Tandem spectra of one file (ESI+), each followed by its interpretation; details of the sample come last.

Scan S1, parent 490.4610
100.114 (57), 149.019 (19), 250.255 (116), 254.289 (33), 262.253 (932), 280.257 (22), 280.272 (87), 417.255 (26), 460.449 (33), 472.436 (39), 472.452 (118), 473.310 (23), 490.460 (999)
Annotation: Peaks explained: 472.452 C32H58NO+, 262.253 C18H32N+, 250.255 C17H32N+. C32H60NO2+; most likely C32H61NO3 as [M+H-H2O]+. No structure assigned. (p = 0.84). Eluted at 5.7 min.

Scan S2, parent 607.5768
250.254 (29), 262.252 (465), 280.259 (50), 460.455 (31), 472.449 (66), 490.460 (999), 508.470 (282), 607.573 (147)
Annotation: Likely the lipid Cer 38:3;O2 (C38H71NO3, [M+NH4]+). (p = 0.71). Eluted at 5.7 min.

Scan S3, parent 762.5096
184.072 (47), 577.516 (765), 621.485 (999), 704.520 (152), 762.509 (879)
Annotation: Best ion formula, uncertain: C43H73NO8P+. This scan alone may not settle the call. Eluted at 5.8 min.

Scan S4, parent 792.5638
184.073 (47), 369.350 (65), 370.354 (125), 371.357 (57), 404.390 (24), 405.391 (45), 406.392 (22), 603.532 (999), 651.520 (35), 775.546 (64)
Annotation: C42H83NO10P+; most likely C42H79O10P as [M+NH4]+. No structure assigned. (p = 0.73). Eluted at 6.1 min.

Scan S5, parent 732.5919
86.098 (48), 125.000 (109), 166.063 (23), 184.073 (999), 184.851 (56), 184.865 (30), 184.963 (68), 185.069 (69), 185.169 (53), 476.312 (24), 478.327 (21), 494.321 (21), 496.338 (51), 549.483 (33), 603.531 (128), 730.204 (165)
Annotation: Candidate ion formulas, none certain: C41H83NO7P+, score 0.18. Eluted at 6.2 min.

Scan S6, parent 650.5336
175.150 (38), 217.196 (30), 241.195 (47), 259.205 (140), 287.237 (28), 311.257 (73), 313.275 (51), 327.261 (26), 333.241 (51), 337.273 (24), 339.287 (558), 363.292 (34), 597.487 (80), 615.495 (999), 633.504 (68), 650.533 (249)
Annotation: Fragment formulas: 633.504 C39H69O6+, 615.495 C39H67O5+, 597.487 C39H65O4+, 339.287 C21H39O3+, 311.257 C19H35O3+, 259.205 C18H27O+. C39H72NO6+; most likely C39H68O6 as [M+NH4]+. No structure assigned. (p = 0.78). Eluted at 6.2 min.

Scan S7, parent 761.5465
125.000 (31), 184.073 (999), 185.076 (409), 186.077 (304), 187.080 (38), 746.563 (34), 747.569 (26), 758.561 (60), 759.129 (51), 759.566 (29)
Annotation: Best ion formula, uncertain: C40H78N2O9P+. (p = 0.79). Eluted at 6.4 min.

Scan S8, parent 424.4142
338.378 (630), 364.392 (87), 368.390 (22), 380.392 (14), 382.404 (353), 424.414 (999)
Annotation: Best ion formula, uncertain: C27H54NO2+. (p = 0.76). Eluted at 7.2 min.

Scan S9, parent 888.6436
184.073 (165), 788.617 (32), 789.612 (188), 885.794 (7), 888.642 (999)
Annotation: The ion is C52H91NO8P+. Class: Glycerophospholipids. (p = 0.90). Eluted at 7.4 min.

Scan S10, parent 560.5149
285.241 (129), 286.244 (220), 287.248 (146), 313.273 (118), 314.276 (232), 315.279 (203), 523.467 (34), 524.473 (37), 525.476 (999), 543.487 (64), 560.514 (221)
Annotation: Candidate ion formulas, none certain: C35H66N3O2+, score 0.31. Eluted at 7.5 min.

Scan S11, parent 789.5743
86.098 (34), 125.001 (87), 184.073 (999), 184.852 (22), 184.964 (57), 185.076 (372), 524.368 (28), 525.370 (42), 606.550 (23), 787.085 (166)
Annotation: Best ion formula, uncertain: C42H82N2O9P+. (p = 0.82). Eluted at 7.5 min.

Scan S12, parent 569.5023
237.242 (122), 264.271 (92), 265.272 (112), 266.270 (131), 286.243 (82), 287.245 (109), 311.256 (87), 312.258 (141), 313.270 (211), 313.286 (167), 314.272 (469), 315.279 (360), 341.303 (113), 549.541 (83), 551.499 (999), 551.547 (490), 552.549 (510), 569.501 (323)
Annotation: Best ion formula, uncertain: C35H67O5+. What was isolated is the M+2 isotope of that ion. Eluted at 7.5 min.

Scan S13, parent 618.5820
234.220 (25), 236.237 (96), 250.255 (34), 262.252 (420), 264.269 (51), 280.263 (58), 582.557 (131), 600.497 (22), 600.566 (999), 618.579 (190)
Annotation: Main product ions: 582.557 C40H72NO+, 262.252 C18H32N+. The ion is C40H76NO3+. Eluted at 7.7 min.

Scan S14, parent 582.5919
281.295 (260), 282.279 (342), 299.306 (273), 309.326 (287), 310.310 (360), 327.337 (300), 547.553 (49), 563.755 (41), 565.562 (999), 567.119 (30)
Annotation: The ion is C36H76N3O2+. (p = 0.99). Eluted at 7.8 min.

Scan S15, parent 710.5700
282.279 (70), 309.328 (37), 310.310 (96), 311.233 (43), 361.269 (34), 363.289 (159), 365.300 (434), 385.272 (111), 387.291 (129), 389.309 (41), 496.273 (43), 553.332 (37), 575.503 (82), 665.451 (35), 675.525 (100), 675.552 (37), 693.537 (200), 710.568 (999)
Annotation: The ion is C45H76NO5+. This scan alone may not settle the call. Eluted at 7.8 min.

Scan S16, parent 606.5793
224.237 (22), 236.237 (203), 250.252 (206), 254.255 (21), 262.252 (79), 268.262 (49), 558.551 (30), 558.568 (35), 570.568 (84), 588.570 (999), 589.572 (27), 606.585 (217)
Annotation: Tentatively the lipid Cer 39:2;O2 (C39H75NO3, [M+H]+). (p = 0.55). Eluted at 7.8 min.

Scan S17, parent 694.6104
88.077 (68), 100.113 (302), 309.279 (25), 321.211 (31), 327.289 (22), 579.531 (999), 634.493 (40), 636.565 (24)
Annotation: By mass alone: 100.113 C6H14N+, 88.077 C4H10NO+. Eluted at 7.9 min.

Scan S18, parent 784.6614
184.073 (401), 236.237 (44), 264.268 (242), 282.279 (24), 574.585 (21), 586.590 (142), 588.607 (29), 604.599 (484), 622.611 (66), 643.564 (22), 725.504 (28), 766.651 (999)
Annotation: Mass differences fit H2O to 766.651, C6H12O6 to 604.599. Eluted at 8.0 min.

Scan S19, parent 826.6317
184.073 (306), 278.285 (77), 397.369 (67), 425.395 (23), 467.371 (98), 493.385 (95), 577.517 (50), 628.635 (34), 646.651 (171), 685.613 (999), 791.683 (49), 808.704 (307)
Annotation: Best ion formula, uncertain: C47H89NO8P+. This scan alone may not settle the call. (p = 0.73). Eluted at 8.5 min.

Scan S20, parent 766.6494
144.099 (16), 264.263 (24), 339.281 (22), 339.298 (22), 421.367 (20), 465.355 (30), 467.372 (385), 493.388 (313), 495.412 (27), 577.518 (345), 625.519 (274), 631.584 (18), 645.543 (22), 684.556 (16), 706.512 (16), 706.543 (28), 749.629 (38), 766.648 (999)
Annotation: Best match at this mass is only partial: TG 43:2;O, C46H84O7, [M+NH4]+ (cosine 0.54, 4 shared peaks). Eluted at 8.5 min.

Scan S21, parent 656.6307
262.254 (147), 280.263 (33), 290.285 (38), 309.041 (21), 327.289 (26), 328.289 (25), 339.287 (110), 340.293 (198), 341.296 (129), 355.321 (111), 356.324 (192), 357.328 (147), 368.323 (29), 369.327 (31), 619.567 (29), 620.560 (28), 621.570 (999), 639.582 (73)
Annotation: The ion is C44H82NO2+. This ion alone may not settle the call. Some main peaks are unassigned, so the spectrum may be mixed. Eluted at 8.6 min.

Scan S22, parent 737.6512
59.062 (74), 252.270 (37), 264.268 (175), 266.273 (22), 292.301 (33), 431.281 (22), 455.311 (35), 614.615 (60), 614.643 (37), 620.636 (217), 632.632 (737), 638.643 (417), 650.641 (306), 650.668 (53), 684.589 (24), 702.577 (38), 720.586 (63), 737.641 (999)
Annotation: Candidate ion formulas, none certain: C48H85N2O3+, score 0.10. Eluted at 8.9 min.

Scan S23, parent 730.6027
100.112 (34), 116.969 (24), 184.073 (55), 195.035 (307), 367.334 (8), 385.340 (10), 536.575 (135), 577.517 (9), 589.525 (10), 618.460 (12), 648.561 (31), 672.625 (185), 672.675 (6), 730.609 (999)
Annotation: Candidate ion formulas, none certain: C42H85NO6P+, score 0.20. By mass alone: 100.112 C6H14N+. Eluted at 9.0 min.

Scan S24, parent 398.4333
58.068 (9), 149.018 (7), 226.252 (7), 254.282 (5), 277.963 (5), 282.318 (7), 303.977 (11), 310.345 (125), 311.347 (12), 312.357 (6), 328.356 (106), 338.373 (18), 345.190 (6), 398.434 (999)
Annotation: Best ion formula, uncertain: C26H56NO+. This scan alone may not settle the call. (p = 0.88). Eluted at 9.0 min.

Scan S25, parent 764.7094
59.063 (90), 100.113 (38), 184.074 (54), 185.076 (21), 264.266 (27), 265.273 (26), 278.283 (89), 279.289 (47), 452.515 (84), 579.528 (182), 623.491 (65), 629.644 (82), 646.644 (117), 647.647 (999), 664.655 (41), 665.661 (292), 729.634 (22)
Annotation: Main product ions: 665.661 C47H85O+, 647.647 C47H83+. Best ion formula, uncertain: C48H94NO5+. (p = 0.54). Eluted at 9.1 min.

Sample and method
Organism: Homo sapiens
This injection: strain: Huh-7; material: cultured liver cells; method: positive mode QTOF
Project: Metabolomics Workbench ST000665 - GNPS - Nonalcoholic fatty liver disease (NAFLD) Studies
